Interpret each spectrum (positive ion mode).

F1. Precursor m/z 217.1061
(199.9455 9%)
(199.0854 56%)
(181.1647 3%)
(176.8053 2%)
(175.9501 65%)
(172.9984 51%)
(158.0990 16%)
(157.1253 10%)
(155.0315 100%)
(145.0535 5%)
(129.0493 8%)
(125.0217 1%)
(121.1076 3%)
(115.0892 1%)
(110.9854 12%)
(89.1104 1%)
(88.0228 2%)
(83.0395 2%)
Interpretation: Tentative composition C10H17O5+. A better scan would help confirm this. Some main peaks are unassigned, so the spectrum may be mixed. Retention 1.5 min.

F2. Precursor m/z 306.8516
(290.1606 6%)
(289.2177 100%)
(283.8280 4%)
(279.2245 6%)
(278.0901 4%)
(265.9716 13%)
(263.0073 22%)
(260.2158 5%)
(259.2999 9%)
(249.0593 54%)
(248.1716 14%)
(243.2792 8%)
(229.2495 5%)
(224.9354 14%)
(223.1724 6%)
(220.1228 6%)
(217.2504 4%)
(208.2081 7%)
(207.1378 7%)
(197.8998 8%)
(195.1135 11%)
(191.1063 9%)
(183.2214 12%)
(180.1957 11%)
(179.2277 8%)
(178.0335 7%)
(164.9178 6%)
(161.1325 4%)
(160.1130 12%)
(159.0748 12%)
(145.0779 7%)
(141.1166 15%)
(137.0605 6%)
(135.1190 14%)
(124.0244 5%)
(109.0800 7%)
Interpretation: Reads as inorganic or metal-containing ion. A better scan would help confirm this. Retention 1.5 min.

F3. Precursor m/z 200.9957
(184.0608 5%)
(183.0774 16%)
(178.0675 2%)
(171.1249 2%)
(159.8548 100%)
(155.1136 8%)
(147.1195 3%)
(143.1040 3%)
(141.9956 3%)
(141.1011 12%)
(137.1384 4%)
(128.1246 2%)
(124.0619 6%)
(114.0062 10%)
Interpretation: Reads as inorganic or metal-containing ion. A better scan would help confirm this. Retention 0.9 min.

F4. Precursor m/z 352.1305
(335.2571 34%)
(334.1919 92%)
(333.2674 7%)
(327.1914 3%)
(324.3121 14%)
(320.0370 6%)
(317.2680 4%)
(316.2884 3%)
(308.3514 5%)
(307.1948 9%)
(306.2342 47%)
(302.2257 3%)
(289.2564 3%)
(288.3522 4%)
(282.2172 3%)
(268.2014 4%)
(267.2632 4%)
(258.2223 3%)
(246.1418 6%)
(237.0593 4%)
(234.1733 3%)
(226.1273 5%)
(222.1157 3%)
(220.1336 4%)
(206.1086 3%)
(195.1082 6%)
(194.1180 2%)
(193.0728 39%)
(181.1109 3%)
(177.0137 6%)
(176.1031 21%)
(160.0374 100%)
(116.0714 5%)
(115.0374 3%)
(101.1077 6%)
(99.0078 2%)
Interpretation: Tentative composition C16H22N3O4S+. Some main peaks are unassigned, so the spectrum may be mixed. Retention 2.9 min.

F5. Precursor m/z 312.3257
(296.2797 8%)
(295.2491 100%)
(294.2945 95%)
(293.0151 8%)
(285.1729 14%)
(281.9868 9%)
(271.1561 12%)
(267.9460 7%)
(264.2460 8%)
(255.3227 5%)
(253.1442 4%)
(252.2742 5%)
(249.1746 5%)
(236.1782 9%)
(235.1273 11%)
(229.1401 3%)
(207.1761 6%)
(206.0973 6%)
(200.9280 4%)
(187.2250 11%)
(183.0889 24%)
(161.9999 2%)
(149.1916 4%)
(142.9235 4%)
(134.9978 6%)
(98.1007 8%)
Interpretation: Tentative composition C20H42NO+. A better scan would help confirm this. Some main peaks are unassigned, so the spectrum may be mixed. Retention 2.0 min.

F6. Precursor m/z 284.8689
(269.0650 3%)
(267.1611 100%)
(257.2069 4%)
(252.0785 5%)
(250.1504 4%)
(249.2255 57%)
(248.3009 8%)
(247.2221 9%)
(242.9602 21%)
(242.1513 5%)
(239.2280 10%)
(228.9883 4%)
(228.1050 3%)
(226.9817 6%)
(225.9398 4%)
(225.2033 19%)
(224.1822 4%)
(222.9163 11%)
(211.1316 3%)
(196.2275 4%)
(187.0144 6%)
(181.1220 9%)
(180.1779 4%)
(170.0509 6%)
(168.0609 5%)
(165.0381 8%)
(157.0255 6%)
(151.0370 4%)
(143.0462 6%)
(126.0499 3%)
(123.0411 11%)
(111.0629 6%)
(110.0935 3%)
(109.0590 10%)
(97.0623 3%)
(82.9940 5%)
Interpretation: Reads as inorganic or metal-containing ion. A better scan would help confirm this. Retention 2.2 min.

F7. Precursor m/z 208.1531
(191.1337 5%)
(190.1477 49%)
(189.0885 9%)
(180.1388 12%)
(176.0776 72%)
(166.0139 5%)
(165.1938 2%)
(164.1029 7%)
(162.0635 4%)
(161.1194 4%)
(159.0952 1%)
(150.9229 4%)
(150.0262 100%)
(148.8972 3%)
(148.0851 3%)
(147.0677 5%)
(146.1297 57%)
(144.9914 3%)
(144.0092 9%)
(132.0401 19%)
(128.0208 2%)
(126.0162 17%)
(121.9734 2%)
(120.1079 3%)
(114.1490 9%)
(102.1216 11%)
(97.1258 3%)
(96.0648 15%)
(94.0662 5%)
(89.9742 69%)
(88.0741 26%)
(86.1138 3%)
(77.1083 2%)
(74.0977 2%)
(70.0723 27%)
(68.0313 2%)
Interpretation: Tentative composition C9H22NO4+. A better scan would help confirm this. Some main peaks are unassigned, so the spectrum may be mixed. Retention 3.0 min.

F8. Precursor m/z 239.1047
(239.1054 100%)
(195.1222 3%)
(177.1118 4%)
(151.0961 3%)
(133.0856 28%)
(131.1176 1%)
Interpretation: Ranked ion formulas (unconfirmed): C8H19N2O4S+, score 0.60. The first would be C8H18N2O4S as [M+H]+. Under C8H19N2O4S+: main product ions: 177.1118 C8H17O4+, 151.0961 C6H15O4+, 133.0856 C6H13O3+, 131.1176 C6H15N2O+. Retention 2.8 min.

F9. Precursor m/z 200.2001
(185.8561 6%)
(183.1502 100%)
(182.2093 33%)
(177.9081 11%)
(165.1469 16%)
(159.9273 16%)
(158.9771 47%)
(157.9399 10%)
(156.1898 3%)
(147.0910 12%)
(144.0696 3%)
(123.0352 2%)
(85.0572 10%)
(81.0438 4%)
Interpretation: Tentative composition C12H26NO+. Some main peaks are unassigned, so the spectrum may be mixed. Retention 2.2 min.

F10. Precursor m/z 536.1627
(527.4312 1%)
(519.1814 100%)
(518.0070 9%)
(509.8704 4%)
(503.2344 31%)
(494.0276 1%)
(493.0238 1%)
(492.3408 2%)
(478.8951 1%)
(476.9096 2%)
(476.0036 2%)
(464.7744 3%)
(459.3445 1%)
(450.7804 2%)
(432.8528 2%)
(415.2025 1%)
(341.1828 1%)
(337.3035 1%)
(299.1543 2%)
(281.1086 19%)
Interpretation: Reads as siloxane background ion. A better scan would help confirm this. Retention 1.6 min.

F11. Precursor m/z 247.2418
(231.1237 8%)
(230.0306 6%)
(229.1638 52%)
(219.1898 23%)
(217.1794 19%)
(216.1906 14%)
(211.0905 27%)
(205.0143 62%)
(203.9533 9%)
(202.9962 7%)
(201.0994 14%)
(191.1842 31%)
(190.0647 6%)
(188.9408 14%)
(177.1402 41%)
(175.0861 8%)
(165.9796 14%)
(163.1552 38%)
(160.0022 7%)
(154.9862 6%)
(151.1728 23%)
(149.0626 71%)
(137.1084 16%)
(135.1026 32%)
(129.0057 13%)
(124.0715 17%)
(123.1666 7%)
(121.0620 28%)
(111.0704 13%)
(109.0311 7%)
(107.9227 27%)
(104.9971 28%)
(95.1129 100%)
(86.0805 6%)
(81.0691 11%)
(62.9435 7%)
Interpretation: Composition C18H31+; not identified further. Possibly formed in the source. Some main peaks are unassigned, so the spectrum may be mixed. Retention 2.0 min.

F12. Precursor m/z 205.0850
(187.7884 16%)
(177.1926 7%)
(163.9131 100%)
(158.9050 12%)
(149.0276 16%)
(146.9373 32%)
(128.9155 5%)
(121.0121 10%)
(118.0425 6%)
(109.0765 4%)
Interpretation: Reads as inorganic or metal-containing ion. A better scan would help confirm this. Retention 1.6 min.

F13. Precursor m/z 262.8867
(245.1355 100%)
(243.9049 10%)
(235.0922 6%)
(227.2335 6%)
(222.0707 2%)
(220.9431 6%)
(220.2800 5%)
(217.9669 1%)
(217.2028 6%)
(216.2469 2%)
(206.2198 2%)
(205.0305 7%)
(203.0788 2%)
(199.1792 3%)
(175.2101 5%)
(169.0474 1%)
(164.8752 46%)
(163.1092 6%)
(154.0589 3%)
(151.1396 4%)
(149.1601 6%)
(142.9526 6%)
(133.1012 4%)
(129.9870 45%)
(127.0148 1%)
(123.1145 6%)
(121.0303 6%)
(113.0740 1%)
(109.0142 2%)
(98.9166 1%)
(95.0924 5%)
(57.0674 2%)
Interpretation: Reads as inorganic or metal-containing ion. A better scan would help confirm this. Retention 2.6 min.

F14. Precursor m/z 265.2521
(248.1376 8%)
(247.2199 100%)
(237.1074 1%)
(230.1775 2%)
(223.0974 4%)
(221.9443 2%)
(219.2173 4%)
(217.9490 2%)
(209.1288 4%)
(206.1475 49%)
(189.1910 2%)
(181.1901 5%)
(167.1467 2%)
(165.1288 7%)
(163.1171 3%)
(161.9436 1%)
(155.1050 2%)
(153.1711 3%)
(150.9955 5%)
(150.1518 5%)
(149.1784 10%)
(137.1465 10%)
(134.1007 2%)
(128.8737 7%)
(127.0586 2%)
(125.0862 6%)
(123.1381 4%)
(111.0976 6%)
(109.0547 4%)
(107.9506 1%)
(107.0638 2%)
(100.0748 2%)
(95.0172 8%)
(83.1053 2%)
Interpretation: Tentative composition C18H33O+. A better scan would help confirm this. Some main peaks are unassigned, so the spectrum may be mixed. Retention 2.4 min.

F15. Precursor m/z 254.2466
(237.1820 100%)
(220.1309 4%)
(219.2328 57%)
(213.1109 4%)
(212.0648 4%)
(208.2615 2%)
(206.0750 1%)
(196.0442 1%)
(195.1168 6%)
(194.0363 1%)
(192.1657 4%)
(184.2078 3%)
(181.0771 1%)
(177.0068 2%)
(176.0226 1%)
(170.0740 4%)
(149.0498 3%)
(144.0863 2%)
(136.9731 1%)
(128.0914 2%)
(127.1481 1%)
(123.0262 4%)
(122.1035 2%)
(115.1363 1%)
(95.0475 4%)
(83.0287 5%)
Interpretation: Composition C16H32NO+; not identified further. A better scan would help confirm this. Some main peaks are unassigned, so the spectrum may be mixed. Retention 1.7 min.

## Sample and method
Species: Homo sapiens
Instrument: LTQ Orbitrap Velos
Sample: material: Calu-3 2B4 cells; time: 0 hours; method: lipidomics, positive mode; treatment: MERS-CoV delta35 mutant infection
Dataset: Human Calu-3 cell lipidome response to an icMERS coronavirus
